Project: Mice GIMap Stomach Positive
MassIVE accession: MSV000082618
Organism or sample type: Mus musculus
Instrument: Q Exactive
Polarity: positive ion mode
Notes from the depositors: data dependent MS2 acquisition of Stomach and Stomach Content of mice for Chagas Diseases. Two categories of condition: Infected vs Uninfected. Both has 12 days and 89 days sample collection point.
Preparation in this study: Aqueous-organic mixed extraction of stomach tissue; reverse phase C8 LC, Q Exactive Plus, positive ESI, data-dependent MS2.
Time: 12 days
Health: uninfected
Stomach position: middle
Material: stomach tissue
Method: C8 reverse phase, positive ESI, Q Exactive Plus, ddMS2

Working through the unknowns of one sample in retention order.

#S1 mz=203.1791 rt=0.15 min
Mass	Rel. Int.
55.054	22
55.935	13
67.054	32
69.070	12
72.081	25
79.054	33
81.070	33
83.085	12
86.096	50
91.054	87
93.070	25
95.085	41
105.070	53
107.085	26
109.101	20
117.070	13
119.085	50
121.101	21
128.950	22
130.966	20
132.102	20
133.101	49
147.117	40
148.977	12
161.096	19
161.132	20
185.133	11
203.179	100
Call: Losses from the precursor: C3H6 to 161.132, C4H8 to 147.117. By mass alone: 161.132 C12H17+, 147.117 C11H15+, 133.101 C10H13+, 121.101 C9H13+, 119.085 C9H11+, 117.070 C9H9+, 109.101 C8H13+, 107.085 C8H11+, 105.070 C8H9+, 95.085 C7H11+, 93.070 C7H9+, 91.054 C7H7+, 83.085 C6H11+, 81.070 C6H9+, 79.054 C6H7+, 69.070 C5H9+, 67.054 C5H7+, 55.054 C4H7+. Commonly read as 91.054 (benzyl or tropylium), though other structures fit.

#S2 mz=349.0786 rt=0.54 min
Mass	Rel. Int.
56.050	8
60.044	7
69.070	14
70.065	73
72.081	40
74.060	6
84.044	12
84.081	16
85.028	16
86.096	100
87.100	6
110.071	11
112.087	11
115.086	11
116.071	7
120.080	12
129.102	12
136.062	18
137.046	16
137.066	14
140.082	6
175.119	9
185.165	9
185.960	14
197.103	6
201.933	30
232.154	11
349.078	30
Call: By mass alone: 140.082 C6H10N3O+, 137.046 C5H5N4O+, 136.062 C5H6N5+, 129.102 C6H13N2O+, 120.080 C8H10N+, 116.071 C5H10NO2+, 115.086 C5H11N2O+, 112.087 C5H10N3+, 110.071 C5H8N3+, 86.096 C5H12N+, 85.028 C4H5O2+, 84.081 C5H10N+, 84.044 C4H6NO+, 74.060 C3H8NO+, 72.081 C4H10N+, 70.065 C4H8N+, 69.070 C5H9+, 60.044 C2H6NO+, 56.050 C3H6N+. Commonly read as 136.062 (protonated adenine), 86.096 (leucine or isoleucine immonium), 84.081 (lysine or pipecolate immonium), though other structures fit.

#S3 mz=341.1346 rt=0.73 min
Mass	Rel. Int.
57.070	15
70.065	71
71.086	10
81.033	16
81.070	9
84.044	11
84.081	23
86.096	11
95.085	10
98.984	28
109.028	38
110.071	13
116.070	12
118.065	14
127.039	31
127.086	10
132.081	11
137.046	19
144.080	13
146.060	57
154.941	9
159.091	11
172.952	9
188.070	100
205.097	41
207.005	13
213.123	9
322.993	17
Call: By mass alone: 159.091 C10H11N2+, 144.080 C10H10N+, 137.046 C5H5N4O+, 132.081 C9H10N+, 127.086 C6H11N2O+, 127.039 C6H7O3+, 118.065 C8H8N+, 116.070 C5H10NO2+, 110.071 C5H8N3+, 109.028 C6H5O2+, 95.085 C7H11+, 86.096 C5H12N+, 84.081 C5H10N+, 84.044 C4H6NO+, 81.070 C6H9+, 81.033 C5H5O+, 71.086 C5H11+, 70.065 C4H8N+, 57.070 C4H9+. Commonly read as 84.081 (lysine or pipecolate immonium), 70.065 (proline immonium), though other structures fit.

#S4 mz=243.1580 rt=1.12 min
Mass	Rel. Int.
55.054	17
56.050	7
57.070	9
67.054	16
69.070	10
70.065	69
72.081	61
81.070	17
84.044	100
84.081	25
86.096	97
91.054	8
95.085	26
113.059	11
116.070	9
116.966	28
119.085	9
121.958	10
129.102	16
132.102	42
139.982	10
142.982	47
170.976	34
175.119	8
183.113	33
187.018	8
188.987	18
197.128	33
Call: By mass alone: 113.059 C6H9O2+, 95.085 C7H11+, 86.096 C5H12N+, 84.081 C5H10N+, 81.070 C6H9+, 72.081 C4H10N+, 70.065 C4H8N+, 69.070 C5H9+, 67.054 C5H7+, 57.070 C4H9+, 56.050 C3H6N+, 55.054 C4H7+. Commonly read as 86.096 (leucine or isoleucine immonium), 84.081 (lysine or pipecolate immonium), 70.065 (proline immonium), though other structures fit.

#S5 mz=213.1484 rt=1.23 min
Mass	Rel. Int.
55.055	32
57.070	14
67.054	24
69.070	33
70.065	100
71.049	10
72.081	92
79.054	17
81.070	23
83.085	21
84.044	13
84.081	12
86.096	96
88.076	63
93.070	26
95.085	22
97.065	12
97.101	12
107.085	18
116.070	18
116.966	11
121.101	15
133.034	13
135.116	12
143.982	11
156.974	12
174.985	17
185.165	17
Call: By mass alone: 121.101 C9H13+, 107.085 C8H11+, 97.101 C7H13+, 97.065 C6H9O+, 95.085 C7H11+, 93.070 C7H9+, 83.085 C6H11+, 81.070 C6H9+, 79.054 C6H7+, 71.049 C4H7O+, 69.070 C5H9+, 67.054 C5H7+, 57.070 C4H9+, 55.055 C4H7+.

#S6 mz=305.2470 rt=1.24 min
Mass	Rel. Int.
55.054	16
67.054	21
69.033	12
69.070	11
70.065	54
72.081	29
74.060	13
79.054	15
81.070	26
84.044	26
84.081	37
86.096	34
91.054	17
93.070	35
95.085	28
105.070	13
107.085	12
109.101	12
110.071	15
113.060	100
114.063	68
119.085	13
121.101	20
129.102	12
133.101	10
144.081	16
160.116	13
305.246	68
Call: By mass alone: 133.101 C10H13+, 121.101 C9H13+, 119.085 C9H11+, 113.060 C6H9O2+, 109.101 C8H13+, 107.085 C8H11+, 105.070 C8H9+, 95.085 C7H11+, 93.070 C7H9+, 91.054 C7H7+, 86.096 C5H12N+, 84.081 C5H10N+, 84.044 C4H6NO+, 81.070 C6H9+, 79.054 C6H7+, 74.060 C3H8NO+, 72.081 C4H10N+, 70.065 C4H8N+, 69.070 C5H9+, 69.033 C4H5O+, 67.054 C5H7+, 55.054 C4H7+. Commonly read as 91.054 (benzyl or tropylium), 86.096 (leucine or isoleucine immonium), 84.081 (lysine or pipecolate immonium), though other structures fit.

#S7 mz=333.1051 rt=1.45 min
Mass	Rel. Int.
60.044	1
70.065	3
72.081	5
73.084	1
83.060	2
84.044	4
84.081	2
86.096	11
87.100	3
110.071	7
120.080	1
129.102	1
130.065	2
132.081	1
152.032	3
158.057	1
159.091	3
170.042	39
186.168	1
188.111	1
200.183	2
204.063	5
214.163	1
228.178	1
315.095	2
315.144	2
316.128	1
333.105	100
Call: Likely formula C14H18N2O6 ([M+Na]+, ion C14H18N2NaO6+).
Peak formulas, by exact mass: m/z 333.105 precursor | m/z 315.095 C14H16N2NaO5+ loss of H2O | m/z 204.063 C9H11NNaO3+ | m/z 170.042 C5H9NNaO4+ | m/z 159.091 C10H11N2+ | m/z 152.032 C5H7NNaO3+ | m/z 130.065 C9H8N+ | m/z 86.096 C5H12N+ | m/z 84.081 C5H10N+ | m/z 84.044 C4H6NO+ | m/z 83.060 C4H7N2+ | m/z 72.081 C4H10N+ | m/z 70.065 C4H8N+

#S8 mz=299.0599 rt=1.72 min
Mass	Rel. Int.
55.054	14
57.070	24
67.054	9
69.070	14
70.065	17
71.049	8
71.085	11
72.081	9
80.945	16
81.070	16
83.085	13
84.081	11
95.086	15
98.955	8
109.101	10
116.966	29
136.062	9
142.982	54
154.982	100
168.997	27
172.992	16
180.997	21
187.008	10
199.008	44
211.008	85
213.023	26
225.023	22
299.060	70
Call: By mass alone: 109.101 C8H13+, 95.086 C7H11+, 84.081 C5H10N+, 83.085 C6H11+, 81.070 C6H9+, 72.081 C4H10N+, 71.085 C5H11+, 71.049 C4H7O+, 70.065 C4H8N+, 69.070 C5H9+, 67.054 C5H7+, 57.070 C4H9+, 55.054 C4H7+. Commonly read as 70.065 (proline immonium), though other structures fit.
